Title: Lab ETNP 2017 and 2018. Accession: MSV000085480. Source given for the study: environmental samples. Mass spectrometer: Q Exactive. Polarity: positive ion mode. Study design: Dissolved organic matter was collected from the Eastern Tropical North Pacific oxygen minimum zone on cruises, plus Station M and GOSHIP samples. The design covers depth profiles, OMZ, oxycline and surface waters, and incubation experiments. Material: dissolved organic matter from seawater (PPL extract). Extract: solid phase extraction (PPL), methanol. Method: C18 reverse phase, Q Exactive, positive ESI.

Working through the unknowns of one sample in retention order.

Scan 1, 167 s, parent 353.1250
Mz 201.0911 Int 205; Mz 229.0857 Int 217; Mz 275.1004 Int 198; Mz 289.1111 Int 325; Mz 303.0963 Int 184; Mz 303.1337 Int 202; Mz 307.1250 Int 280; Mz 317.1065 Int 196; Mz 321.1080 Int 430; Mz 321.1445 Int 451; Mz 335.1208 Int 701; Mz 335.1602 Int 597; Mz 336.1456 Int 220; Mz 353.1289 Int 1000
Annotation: Best ion formula, uncertain: C17H21O8+.

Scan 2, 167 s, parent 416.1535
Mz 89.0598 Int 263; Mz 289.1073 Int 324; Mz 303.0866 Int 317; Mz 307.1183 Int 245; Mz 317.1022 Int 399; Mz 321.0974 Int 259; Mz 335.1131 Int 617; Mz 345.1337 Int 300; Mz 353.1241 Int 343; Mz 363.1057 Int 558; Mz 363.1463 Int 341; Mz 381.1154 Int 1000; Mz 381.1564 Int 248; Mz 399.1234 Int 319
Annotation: Mass differences fit H2O + NH3 to 381.1154. Likely formula C18H22O10 ([M+NH4]+, ion C18H26NO10+). Confidence 0.96.

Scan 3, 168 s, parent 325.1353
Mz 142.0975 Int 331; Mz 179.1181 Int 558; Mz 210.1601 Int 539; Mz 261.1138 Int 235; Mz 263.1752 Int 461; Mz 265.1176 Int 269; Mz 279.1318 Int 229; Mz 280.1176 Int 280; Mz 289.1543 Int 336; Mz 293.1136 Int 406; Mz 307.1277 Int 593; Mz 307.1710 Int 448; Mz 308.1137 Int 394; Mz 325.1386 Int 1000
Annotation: Probably not a sample metabolite as such: calcium adduct ion, CaC15H27NO2S+. Confidence 0.62.

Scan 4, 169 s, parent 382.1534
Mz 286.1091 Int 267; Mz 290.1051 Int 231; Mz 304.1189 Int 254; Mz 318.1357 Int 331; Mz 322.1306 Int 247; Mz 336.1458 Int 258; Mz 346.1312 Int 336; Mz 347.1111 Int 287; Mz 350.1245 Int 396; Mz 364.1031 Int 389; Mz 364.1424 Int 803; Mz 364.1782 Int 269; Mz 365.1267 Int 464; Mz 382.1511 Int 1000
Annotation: Mass differences fit NH3 to 365.1267, H2O to 364.1424, 2 H2O to 346.1312. No confident formula. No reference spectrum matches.

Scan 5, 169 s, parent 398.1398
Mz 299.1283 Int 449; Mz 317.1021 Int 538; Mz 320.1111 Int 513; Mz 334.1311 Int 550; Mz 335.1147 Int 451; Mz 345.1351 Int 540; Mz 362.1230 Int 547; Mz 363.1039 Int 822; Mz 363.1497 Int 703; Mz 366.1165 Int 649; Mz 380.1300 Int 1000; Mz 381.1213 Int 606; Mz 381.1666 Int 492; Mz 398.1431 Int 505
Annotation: Likely metal adduct ion. Confidence 0.64.

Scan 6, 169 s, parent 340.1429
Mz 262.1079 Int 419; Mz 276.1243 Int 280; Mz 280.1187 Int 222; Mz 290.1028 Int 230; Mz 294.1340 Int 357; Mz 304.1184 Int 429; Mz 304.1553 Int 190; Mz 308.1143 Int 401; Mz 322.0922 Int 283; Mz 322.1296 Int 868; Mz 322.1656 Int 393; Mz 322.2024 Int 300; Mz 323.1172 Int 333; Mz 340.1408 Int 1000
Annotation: Mass differences fit NH3 to 323.1172. No confident formula. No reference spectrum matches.

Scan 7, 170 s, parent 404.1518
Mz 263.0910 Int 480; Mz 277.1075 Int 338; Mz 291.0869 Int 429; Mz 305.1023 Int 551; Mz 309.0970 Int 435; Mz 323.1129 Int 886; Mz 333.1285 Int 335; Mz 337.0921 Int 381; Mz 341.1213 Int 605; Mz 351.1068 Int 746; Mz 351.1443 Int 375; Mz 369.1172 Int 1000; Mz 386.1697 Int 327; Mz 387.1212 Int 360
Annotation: Likely metal adduct ion. Confidence 0.74.

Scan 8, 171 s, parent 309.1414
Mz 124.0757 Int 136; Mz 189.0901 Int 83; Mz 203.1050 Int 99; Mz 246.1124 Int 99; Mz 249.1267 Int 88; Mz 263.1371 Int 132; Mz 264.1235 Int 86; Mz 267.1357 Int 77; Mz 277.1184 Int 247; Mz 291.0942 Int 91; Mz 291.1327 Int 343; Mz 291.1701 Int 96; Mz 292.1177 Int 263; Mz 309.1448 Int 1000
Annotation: Probably not a sample metabolite as such: calcium adduct ion, CaC10H27N3O3S+. Confidence 0.60.

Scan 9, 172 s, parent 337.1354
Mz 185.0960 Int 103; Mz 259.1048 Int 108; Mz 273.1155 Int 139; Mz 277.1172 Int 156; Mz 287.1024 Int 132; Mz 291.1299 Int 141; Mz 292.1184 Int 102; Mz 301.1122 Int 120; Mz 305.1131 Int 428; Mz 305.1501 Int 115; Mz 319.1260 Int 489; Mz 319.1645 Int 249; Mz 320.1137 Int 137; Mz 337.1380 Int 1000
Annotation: Mass differences fit H2O to 319.1260, CH2O2 to 291.1299. No confident formula. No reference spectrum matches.

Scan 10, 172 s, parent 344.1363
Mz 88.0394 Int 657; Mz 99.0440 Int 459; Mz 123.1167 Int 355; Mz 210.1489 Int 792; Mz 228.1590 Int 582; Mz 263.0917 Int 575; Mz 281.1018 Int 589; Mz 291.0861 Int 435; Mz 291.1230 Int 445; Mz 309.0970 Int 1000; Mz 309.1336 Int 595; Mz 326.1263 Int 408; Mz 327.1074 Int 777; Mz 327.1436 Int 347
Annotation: Mass differences fit H2O to 326.1263. By mass alone: 123.1167 C9H15+, 99.0440 C5H7O2+, 88.0394 C3H6NO2+. No confident formula. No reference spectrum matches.

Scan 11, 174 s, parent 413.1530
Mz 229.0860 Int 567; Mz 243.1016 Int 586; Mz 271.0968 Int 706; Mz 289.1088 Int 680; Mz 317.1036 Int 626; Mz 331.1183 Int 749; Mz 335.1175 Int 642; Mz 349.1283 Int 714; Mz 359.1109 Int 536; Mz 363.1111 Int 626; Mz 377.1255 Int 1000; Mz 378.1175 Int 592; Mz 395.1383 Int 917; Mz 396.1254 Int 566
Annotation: Probably not a sample metabolite as such: calcium adduct ion, CaC16H29N4O4S+. Confidence 0.52.

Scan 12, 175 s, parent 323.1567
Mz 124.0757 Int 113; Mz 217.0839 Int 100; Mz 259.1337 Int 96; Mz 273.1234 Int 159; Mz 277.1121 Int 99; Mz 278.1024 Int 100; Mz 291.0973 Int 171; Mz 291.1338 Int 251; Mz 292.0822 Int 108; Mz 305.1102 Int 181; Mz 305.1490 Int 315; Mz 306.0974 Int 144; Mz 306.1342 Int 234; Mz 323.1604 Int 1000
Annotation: By mass alone: 124.0757 C7H10NO+. No confident formula. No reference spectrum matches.

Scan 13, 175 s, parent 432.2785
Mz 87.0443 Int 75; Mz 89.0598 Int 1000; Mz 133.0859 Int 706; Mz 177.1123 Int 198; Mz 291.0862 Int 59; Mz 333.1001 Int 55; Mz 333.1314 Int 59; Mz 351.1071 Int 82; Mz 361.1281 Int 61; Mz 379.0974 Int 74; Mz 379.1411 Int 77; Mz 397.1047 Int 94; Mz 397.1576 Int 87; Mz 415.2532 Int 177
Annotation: Mass differences fit NH3 to 415.2532. [M+NH4]+ of C18H38O10; probably Nonaethylene glycol, OCCOCCOCCOCCOCCOCCOCCOCCOCCO or a near isomer. Class: Organooxygen compounds. Confidence 0.83.
Structure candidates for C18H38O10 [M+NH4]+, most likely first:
  Nonaethylene glycol, OCCOCCOCCOCCOCCOCCOCCOCCOCCO (0.46)
  not listed (0.54)

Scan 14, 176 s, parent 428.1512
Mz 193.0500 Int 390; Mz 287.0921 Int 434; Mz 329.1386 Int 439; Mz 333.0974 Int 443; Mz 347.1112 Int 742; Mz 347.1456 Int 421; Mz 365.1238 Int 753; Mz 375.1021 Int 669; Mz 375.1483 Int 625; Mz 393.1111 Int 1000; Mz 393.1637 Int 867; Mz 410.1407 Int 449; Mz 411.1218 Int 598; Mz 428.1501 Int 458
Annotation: Mass differences fit H2O to 410.1407. No confident formula. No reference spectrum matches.

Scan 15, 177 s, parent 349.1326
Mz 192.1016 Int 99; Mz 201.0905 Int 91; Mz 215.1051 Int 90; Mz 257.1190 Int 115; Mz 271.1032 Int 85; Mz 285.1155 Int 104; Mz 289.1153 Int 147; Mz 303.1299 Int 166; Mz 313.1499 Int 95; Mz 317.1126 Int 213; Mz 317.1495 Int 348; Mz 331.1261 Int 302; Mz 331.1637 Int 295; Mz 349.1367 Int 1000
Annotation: Probably not a sample metabolite as such: calcium adduct ion, CaC12H27N3O4S+. Confidence 0.51.

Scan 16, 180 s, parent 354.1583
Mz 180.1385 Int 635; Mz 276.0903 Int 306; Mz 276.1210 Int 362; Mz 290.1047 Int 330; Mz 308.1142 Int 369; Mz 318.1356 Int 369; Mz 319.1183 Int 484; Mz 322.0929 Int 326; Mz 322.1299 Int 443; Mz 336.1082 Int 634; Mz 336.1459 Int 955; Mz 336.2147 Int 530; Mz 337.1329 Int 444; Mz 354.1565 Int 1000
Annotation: Mass differences fit NH3 to 337.1329. No confident formula. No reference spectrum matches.

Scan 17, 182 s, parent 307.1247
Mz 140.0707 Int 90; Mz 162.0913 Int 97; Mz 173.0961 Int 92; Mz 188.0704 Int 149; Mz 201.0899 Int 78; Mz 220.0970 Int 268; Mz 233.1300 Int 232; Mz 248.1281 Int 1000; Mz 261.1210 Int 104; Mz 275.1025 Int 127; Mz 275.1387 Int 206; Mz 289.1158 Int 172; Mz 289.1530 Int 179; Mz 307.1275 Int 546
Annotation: By mass alone: 140.0707 C7H10NO2+. No confident formula. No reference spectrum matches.

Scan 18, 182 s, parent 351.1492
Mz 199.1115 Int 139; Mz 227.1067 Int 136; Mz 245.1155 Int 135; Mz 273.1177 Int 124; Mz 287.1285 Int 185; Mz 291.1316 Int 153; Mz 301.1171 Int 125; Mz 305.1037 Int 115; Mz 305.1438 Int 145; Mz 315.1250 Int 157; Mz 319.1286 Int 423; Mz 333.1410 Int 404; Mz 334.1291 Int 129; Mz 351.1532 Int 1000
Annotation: Probably not a sample metabolite as such: calcium adduct ion, CaC12H29N3O4S+. Confidence 0.58.

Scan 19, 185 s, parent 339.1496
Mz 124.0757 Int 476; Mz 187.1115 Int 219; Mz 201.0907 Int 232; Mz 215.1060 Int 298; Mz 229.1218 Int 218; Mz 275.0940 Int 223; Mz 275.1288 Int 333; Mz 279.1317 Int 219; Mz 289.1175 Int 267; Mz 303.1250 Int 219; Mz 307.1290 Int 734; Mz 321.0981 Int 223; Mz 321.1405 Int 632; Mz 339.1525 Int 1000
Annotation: Probably not a sample metabolite as such: calcium adduct ion, CaC11H29N3O4S+. Confidence 0.60.

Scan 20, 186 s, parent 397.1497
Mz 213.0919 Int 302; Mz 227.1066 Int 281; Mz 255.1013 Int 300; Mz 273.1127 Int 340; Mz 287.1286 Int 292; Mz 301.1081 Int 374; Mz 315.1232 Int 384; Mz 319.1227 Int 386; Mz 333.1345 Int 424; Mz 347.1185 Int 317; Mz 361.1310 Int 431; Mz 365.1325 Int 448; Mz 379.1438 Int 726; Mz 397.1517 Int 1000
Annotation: Mass differences fit CH2O2 + H2O to 333.1345. Likely formula C19H24O9 ([M+H]+, ion C19H25O9+). Confidence 0.96.

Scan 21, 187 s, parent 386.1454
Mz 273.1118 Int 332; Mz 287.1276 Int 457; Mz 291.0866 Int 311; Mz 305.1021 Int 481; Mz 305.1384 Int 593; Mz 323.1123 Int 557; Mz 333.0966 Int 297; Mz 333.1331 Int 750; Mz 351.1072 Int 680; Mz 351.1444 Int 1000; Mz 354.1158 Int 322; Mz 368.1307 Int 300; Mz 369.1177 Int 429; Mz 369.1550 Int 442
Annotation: Mass differences fit NH3 to 369.1177, H2O + NH3 to 351.1072. Ion formula C17H24NO9+; adduct and structure open. Confidence 0.98.

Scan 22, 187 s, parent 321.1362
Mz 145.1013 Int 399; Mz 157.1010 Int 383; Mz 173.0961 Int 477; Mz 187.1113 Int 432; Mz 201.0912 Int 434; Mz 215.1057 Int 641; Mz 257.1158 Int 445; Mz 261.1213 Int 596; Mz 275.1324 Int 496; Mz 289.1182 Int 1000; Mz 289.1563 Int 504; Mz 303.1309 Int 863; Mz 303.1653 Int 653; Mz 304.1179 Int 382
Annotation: By mass alone: 157.1010 C12H13+, 145.1013 C11H13+. No confident formula. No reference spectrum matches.

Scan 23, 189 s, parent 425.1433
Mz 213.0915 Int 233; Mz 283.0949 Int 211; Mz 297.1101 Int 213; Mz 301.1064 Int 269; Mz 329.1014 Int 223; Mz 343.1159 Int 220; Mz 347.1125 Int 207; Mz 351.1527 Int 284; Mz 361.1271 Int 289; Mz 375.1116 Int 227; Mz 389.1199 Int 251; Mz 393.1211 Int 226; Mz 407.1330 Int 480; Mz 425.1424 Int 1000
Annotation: Mass differences fit H2O to 407.1330, CH2O2 + H2O to 361.1271. Likely formula C20H24O10 ([M+H]+, ion C20H25O10+). Confidence 0.83.

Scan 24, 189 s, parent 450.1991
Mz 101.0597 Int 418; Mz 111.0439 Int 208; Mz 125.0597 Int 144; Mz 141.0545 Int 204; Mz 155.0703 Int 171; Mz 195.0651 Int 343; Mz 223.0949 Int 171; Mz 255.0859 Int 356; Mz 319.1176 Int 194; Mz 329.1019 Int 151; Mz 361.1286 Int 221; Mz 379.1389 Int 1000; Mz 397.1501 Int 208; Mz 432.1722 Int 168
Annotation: Best ion formula, uncertain: C19H32NO11+. A better scan would help confirm this. Confidence 0.60.

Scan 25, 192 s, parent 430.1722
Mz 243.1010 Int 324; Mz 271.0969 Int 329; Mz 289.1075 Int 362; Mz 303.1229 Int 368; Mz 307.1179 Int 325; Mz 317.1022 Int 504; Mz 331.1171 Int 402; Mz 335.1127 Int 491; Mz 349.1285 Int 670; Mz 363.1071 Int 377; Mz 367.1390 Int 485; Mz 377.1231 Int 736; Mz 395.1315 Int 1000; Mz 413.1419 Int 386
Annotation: Likely formula C19H24O10 ([M+NH4]+, ion C19H28NO10+). Confidence 0.97.

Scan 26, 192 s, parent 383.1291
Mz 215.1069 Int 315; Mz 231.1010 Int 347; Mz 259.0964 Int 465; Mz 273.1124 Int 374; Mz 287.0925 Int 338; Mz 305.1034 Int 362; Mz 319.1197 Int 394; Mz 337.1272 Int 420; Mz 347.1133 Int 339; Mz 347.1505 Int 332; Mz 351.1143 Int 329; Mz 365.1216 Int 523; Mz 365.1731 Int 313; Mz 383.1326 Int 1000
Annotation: Probably not a sample metabolite as such: calcium adduct ion, CaC18H28O4Cl+. Confidence 0.62.

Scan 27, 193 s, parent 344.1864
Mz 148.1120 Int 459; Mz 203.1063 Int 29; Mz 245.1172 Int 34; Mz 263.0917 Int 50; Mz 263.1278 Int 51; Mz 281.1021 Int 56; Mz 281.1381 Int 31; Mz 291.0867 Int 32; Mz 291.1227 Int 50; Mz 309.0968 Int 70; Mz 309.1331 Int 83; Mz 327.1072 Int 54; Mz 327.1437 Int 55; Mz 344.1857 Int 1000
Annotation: Best ion formula, uncertain: C20H26NO4+. Confidence 0.85.

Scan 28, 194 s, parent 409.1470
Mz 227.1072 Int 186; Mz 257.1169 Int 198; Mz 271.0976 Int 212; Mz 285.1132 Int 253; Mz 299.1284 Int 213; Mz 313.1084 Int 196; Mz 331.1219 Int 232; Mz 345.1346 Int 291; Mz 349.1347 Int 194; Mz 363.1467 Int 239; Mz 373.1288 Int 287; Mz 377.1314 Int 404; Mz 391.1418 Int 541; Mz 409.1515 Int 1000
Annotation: Ion formula C20H25O9+; adduct and structure open. Confidence 1.00.

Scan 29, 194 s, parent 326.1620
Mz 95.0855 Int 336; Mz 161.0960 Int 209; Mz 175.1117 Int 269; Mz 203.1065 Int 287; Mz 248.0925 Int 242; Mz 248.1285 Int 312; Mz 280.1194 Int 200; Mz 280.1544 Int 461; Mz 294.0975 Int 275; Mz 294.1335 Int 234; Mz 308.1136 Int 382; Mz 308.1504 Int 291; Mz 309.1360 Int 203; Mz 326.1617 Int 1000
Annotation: Mass differences fit NH3 to 309.1360, H2O to 308.1504, C2H6O to 280.1194. By mass alone: 95.0855 C7H11+. No confident formula. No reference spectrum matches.
